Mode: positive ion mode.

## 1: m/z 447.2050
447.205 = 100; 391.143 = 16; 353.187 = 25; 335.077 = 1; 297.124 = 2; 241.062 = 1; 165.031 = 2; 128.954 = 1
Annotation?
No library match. Formula candidates: C21H37O6P2+, score 0.33. Neutral losses: C4H8 to 391.143. Retention 652 s.

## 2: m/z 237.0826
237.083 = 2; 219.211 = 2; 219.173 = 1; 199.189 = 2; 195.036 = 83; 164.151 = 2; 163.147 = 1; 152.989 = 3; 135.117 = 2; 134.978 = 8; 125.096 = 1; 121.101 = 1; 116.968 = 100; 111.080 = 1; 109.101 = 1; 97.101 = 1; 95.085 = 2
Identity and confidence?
Likely calcium adduct ion: CaC8H21O3S+. Retention 654 s.

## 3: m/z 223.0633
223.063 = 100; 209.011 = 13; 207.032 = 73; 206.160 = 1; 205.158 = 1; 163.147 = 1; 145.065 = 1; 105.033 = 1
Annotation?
Reads as siloxane background ion. Retention 661 s.

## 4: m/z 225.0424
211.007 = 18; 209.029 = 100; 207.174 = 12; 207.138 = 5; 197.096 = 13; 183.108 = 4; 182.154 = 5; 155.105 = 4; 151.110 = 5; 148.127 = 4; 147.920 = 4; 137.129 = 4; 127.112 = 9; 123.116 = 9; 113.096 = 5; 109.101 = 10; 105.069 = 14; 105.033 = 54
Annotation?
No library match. No confident formula. Low-mass fragments fit 105.069 C8H9+. Retention 668 s.

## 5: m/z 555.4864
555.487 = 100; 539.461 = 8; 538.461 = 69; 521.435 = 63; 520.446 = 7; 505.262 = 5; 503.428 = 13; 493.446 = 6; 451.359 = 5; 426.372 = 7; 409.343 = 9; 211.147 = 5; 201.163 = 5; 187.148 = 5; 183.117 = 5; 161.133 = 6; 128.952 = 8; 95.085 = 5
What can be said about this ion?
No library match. Formula candidates: C36H63N2O2+, score 0.89. If C36H63N2O2+: fragments: 538.461 C36H60NO2+, 426.372 C29H48NO+, 211.147 C16H19+, 201.163 C15H21+, 187.148 C14H19+, 183.117 C14H15+, 161.133 C12H17+, 95.085 C7H11+. Neutral losses: NH3 to 538.461. Retention 672 s.

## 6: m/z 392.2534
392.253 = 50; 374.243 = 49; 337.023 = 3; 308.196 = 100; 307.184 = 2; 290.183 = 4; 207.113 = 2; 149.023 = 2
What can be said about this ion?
Ion C21H34N3O4+, likely [M+H]+ of C21H33N3O4; structure open. Likely class: Benzene and substituted derivatives. This scan alone may not settle the call. Retention 682 s.
Peak assignments: 392.253 = C21H34N3O4+ (precursor); 374.243 = C21H32N3O3+ (H2O lost); 308.196 = C16H26N3O3+ (C5H8O lost)
Chance of each structure for C21H33N3O4 [M+H]+: CC(C)(C)C(=O)Nc1cc(NC(=O)C(C)(C)C)c(O)c(NC(=O)C(C)(C)C)c1 (in silico) (0.04); CC(C)CC(=O)Nc1cc(NC(=O)CC(C)C)c(O)c(NC(=O)CC(C)C)c1 (in silico) (0.03); CCCCC(=O)Nc1cc(NC(=O)CCCC)c(O)c(NC(=O)CCCC)c1 (in silico) (0.03); other (0.90)

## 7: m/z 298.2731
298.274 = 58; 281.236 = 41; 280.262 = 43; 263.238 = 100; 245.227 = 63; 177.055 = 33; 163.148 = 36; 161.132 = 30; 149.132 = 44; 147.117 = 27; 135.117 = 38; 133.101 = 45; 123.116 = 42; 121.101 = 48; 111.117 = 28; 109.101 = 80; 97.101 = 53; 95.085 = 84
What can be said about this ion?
Ion formula C18H36NO2+; adduct and structure open. Likely class: Fatty Acyls. Retention 688 s.
Peak assignments: 298.274 = C18H36NO2+ (precursor); 280.262 = C18H34NO+ (H2O lost); 163.148 = C12H19+; 161.132 = C12H17+; 149.132 = C11H17+; 147.117 = C11H15+; 135.117 = C10H15+; 133.101 = C10H13+; 123.116 = C9H15+; 121.101 = C9H13+; 111.117 = C8H15+; 109.101 = C8H13+; 97.101 = C7H13+; 95.085 = C7H11+
Chance of each structure for C18H35NO2 [M+H]+: CCCCCCCCCC(=O)CCCCCCCC(N)=O (in silico) (0.13); 10-oxooctadecanamide, CCCCCCCCC(=O)CCCCCCCCC(N)=O (0.03); other (0.84)

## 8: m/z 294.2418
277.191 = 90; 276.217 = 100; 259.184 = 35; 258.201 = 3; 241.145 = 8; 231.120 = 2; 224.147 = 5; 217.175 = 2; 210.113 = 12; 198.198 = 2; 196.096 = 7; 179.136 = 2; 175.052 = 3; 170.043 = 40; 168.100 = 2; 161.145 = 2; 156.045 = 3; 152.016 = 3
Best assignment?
Ion formula C18H32NO2+; adduct and structure open. This scan alone may not settle the call. Much of the strong signal is not assigned to this ion. Retention 694 s.

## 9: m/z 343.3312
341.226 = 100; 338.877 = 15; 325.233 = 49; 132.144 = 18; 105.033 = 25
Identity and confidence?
Tentative composition C20H43N2O2+. Retention 708 s.

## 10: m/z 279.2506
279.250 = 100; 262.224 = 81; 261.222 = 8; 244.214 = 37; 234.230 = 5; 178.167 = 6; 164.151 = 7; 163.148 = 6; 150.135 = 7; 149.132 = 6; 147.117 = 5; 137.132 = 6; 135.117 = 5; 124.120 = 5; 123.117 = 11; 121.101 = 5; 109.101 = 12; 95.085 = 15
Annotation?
Ion formula C18H32NO+; adduct and structure open. The selected precursor is its M+1 isotope peak. Retention 712 s.

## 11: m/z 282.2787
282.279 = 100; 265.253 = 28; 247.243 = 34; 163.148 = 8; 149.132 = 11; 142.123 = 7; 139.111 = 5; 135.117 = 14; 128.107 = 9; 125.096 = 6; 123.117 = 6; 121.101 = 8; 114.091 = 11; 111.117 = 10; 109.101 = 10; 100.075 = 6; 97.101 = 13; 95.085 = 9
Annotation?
Ion formula C18H36NO+; adduct and structure open. Likely class: Fatty Acyls. Retention 725 s.
Peak assignments: 282.279 = C18H36NO+ (precursor); 265.253 = C18H33O+ (NH3 lost); 149.132 = C11H17+; 142.123 = C8H16NO+; 139.111 = C9H15O+; 135.117 = C10H15+; 128.107 = C7H14NO+; 125.096 = C8H13O+; 123.117 = C9H15+; 121.101 = C9H13+; 114.091 = C6H12NO+; 111.117 = C8H15+; 109.101 = C8H13+; 100.075 = C5H10NO+; 97.101 = C7H13+; 95.085 = C7H11+

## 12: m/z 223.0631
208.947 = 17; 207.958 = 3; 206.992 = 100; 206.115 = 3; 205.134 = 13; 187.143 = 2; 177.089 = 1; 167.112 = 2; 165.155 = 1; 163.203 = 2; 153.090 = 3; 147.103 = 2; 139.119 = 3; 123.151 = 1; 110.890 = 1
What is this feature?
Reads as siloxane background ion. This scan alone may not settle the call. Retention 729 s.

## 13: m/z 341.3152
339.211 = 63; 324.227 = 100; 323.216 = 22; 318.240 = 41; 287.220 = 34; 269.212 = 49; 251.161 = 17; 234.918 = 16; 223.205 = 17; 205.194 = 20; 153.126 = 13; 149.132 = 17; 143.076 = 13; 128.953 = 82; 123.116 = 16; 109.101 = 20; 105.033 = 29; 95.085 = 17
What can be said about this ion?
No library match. No confident formula. Low-mass fragments fit 149.132 C11H17+, 109.101 C8H13+, 95.085 C7H11+. Retention 731 s.

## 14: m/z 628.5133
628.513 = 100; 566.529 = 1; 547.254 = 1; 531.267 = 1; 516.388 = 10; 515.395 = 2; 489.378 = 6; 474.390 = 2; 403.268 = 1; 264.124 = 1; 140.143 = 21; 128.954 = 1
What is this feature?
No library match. Formula candidates: C36H70NO7+, score 0.88. If C36H70NO7+: fragment formulas: 516.388 C28H54NO7+, 515.395 C29H55O7+, 489.378 C27H53O7+, 140.143 C9H18N+. Retention 738 s.

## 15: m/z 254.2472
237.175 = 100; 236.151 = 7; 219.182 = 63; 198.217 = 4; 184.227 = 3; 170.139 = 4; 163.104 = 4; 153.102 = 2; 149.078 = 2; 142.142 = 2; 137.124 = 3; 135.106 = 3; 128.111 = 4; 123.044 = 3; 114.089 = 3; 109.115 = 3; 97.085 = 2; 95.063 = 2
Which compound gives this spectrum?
Ion formula C16H32NO+; adduct and structure open. This scan alone may not settle the call. Much of the strong signal is not assigned to this ion. Retention 745 s.

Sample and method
Sample origin: Homo sapiens
Instrument: LTQ Orbitrap Velos
Preparation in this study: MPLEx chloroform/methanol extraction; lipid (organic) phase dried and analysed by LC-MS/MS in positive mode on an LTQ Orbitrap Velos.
Time: 12 hours
Treatment: MERS-CoV delta35 mutant infection
Method: lipidomics, positive mode
Material: Calu-3 2B4 cells
Dataset: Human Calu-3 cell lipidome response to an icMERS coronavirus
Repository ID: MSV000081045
